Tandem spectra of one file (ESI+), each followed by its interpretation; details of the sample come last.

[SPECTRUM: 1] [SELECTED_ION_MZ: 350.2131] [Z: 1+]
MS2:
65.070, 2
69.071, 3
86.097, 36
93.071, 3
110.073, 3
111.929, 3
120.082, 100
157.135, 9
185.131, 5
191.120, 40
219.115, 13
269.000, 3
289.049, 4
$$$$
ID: Ranked ion formulas (unconfirmed): C16H33NO5P+ 0.13. Small ions: 86.097 C5H12N+. tR 258 s.

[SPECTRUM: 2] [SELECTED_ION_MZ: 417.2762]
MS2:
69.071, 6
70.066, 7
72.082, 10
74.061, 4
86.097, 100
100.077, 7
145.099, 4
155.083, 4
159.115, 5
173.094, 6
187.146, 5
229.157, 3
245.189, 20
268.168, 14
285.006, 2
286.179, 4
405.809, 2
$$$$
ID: Ranked ion formulas (unconfirmed): C24H37N2O4+ 0.38. Small ions: 86.097 C5H12N+, 72.082 C4H10N+, 70.066 C4H8N+, 69.071 C5H9+. tR 248 s.

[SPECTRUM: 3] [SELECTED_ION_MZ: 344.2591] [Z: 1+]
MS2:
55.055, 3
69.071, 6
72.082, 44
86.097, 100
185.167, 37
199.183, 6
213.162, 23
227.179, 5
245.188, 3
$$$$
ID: Small ions: 86.097 C5H12N+, 72.082 C4H10N+, 69.071 C5H9+. tR 253 s.

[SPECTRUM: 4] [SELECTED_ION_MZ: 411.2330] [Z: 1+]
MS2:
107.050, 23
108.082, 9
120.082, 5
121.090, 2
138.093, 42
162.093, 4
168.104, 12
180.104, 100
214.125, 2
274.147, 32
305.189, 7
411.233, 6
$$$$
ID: Ion formula probably C24H31N2O4+. This scan alone may not settle the call. Some main peaks are unassigned, so the spectrum may be mixed. tR 261 s.

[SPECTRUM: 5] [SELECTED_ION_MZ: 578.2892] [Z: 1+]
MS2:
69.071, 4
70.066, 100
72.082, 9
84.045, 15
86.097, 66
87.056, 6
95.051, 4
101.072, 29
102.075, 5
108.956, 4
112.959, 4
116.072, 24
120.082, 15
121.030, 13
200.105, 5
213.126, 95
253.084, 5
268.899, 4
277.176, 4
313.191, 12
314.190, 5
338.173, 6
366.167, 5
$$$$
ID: Small ions: 116.072 C5H10NO2+, 101.072 C4H9N2O+, 87.056 C3H7N2O+, 86.097 C5H12N+, 84.045 C4H6NO+, 72.082 C4H10N+, 70.066 C4H8N+. tR 255 s.

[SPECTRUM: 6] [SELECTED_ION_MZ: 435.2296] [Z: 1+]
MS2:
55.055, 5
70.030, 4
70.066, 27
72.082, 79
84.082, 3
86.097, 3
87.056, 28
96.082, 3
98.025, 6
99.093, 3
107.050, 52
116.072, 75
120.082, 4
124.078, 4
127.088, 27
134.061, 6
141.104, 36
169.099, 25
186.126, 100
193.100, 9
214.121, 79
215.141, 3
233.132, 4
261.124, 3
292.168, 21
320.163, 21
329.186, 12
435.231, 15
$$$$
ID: Ion C21H31N4O6+, likely [M+H]+ of C21H30N4O6; structure open. Likely class: Carboxylic acids and derivatives. This scan alone may not settle the call. tR 251 s.
Peak assignments: 329.186 C19H25N2O3+ | 233.132 C18H17+ | 193.100 C15H13+ | 169.099 C8H13N2O2+ | 141.104 C7H13N2O+ | 134.061 C8H8NO+ | 127.088 C6H11N2O+ | 116.072 C5H10NO2+ | 107.050 C7H7O+ | 98.025 C4H4NO2+ | 87.056 C3H7N2O+ | 72.082 C4H10N+ | 70.066 C4H8N+ | 55.055 C4H7+

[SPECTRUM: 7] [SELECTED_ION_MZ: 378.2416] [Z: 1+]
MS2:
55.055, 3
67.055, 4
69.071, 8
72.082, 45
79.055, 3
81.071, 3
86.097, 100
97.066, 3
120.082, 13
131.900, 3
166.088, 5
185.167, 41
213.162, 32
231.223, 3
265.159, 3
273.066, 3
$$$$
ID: [M+H]+ of C20H31N3O4; a weak lead is Val-Ile-Phe, CCC(C)C(NC(=O)C(N)C(C)C)C(=O)NC(Cc1ccccc1)C(=O)O or something close to it. This scan alone may not settle the call. tR 262 s.
Peak assignments: 213.162 C16H21+ | 120.082 C8H10N+ | 86.097 C5H12N+ | 72.082 C4H10N+ | 69.071 C5H9+
Candidates for C20H31N3O4 [M+H]+, with the chance of each: Val-Leu-Phe, CC(C)CC(NC(=O)C(N)C(C)C)C(=O)NC(Cc1ccccc1)C(=O)O 17% | Val-Ile-Phe, CCC(C)C(NC(=O)C(N)C(C)C)C(=O)NC(Cc1ccccc1)C(=O)O 7% | something else 76%

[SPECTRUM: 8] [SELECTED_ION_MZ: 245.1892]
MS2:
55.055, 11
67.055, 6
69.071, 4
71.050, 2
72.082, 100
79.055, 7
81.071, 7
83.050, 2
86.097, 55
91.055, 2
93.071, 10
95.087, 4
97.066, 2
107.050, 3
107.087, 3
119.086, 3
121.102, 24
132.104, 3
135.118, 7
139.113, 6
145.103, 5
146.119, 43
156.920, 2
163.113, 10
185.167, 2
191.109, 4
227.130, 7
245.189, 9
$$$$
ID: Ion C12H25N2O3+, likely [M+H]+ of C12H24N2O3; structure open. Likely class: Carboxylic acids and derivatives. This scan alone may not settle the call. tR 252 s.
Peak assignments: 245.189 precursor | 163.113 C11H15O+ loss of CH10N2O2 | 145.103 C11H13+ | 139.113 C9H15O+ | 135.118 C10H15+ | 121.102 C9H13+ | 93.071 C7H9+ | 86.097 C5H12N+ | 81.071 C6H9+ | 79.055 C6H7+ | 72.082 C4H10N+ | 69.071 C5H9+ | 67.055 C5H7+ | 55.055 C4H7+

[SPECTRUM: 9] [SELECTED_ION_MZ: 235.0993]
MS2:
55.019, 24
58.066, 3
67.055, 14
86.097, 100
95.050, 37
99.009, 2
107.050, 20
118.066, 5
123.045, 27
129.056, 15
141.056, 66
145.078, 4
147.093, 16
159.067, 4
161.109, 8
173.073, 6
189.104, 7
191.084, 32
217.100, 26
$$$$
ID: Small ions: 67.055 C5H7+, 55.019 C3H3O+. tR 262 s.

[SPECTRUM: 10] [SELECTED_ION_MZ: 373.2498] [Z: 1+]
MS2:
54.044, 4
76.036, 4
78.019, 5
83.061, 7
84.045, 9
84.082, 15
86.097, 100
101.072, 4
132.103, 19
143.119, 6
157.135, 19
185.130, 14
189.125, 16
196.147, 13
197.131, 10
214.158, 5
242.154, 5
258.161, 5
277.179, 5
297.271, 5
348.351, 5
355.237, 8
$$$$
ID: Ion formula probably C22H33N2O3+. tR 250 s.
Peak assignments: 355.237 C22H31N2O2+ loss of H2O | 277.179 C17H25O3+ loss of C5H8N2 | 242.154 C16H20NO+ | 214.158 C15H20N+ | 197.131 C15H17+ | 189.125 C8H17N2O3+ | 185.130 C9H17N2O2+ | 157.135 C8H17N2O+ | 143.119 C7H15N2O+ | 132.103 C6H14NO2+ | 101.072 C4H9N2O+ | 86.097 C5H12N+ | 84.082 C5H10N+ | 84.045 C4H6NO+ | 83.061 C4H7N2+ | 78.019 CH4NO3+

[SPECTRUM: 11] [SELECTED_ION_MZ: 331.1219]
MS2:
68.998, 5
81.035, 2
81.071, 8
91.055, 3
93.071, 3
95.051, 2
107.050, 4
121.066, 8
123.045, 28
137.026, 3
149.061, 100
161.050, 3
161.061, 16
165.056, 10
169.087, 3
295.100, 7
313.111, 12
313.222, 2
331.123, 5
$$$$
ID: Ion formula probably C18H19O6+. This scan alone may not settle the call. Some main peaks are unassigned, so the spectrum may be mixed. tR 249 s.

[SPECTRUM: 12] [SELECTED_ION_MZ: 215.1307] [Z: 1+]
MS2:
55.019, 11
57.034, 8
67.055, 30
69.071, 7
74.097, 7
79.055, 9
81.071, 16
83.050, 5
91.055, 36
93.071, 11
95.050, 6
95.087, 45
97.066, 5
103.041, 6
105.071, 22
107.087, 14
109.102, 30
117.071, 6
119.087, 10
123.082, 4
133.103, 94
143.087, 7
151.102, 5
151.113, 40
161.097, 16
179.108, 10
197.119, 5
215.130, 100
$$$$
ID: Neutral losses: 2 H2O to 179.108, 3 H2O to 161.097, CH2O2 + H2O to 151.113. Small ions: 151.113 C10H15O+, 109.102 C8H13+, 107.087 C8H11+, 97.066 C6H9O+, 95.087 C7H11+, 95.050 C6H7O+, 93.071 C7H9+, 81.071 C6H9+, 79.055 C6H7+, 74.097 C4H12N+, 69.071 C5H9+, 67.055 C5H7+, 57.034 C3H5O+, 55.019 C3H3O+. tR 256 s.

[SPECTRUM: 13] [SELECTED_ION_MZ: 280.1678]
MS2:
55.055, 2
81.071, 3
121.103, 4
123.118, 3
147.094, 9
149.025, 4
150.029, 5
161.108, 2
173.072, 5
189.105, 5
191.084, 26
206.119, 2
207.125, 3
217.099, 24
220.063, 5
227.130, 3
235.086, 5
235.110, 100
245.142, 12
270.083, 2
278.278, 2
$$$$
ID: Ranked ion formulas (unconfirmed): C19H22NO+ 0.45. Neutral losses: C2H7N to 235.110. tR 255 s.

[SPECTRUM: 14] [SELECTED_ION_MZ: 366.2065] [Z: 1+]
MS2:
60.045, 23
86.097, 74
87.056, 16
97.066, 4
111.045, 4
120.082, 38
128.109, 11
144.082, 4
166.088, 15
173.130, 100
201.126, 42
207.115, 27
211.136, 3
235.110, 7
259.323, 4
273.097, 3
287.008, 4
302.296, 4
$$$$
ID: Ion formula probably C18H28N3O5+. This scan alone may not settle the call. tR 257 s.
Peak assignments: 207.115 C16H15+ | 128.109 C7H14NO+ | 120.082 C8H10N+ | 87.056 C3H7N2O+ | 86.097 C5H12N+ | 60.045 C2H6NO+

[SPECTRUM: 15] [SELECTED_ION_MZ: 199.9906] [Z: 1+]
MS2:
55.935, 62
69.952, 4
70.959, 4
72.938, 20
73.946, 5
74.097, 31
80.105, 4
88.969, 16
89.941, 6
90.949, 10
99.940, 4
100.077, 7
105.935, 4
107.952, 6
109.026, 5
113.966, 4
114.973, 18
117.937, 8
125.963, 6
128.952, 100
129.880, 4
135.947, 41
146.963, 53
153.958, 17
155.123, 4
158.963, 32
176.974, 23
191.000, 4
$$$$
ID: Reads as inorganic or metal-containing ion. tR 253 s.

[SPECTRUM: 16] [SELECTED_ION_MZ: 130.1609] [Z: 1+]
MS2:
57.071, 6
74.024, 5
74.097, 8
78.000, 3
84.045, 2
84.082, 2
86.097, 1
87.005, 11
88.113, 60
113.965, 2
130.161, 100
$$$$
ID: Neutral losses: C3H6 to 88.113, C4H8 to 74.097. Small ions: 88.113 C5H14N+, 74.097 C4H12N+, 57.071 C4H9+. tR 254 s.

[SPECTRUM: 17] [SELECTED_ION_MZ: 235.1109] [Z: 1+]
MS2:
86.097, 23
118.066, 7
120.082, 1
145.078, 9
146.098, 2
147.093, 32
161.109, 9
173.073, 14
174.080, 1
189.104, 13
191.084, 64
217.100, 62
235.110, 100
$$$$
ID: Neutral losses: H2O to 217.100, CH2O2 to 189.104, C2H2O3 to 161.109. Small ions: 86.097 C5H12N+. tR 256 s.

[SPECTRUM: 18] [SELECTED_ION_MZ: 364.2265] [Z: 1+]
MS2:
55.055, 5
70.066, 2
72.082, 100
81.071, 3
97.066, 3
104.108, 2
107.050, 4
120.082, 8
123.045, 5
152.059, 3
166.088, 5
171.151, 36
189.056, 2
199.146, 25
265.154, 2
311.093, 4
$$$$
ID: Ion C19H30N3O4+, likely [M+H]+ of C19H29N3O4; structure open. This scan alone may not settle the call. tR 249 s.
Peak assignments: 199.146 C10H19N2O2+ | 123.045 C7H7O2+ | 120.082 C8H10N+ | 72.082 C4H10N+ | 55.055 C4H7+
Candidates for C19H29N3O4 [M+H]+, with the chance of each: Val-Val-Phe, CC(C)C(N)C(=O)NC(C(=O)NC(Cc1ccccc1)C(=O)O)C(C)C 45% | something else 55%

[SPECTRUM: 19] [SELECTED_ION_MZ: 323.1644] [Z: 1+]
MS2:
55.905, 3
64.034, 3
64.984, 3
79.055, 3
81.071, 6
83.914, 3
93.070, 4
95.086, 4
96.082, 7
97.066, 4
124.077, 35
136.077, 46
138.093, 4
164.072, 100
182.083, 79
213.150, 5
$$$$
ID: Ion formula probably C16H23N2O5+. This scan alone may not settle the call. Some main peaks are unassigned, so the spectrum may be mixed. tR 253 s.

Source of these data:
Sample origin: Mus musculus
Acquired on: Q Exactive
Dataset: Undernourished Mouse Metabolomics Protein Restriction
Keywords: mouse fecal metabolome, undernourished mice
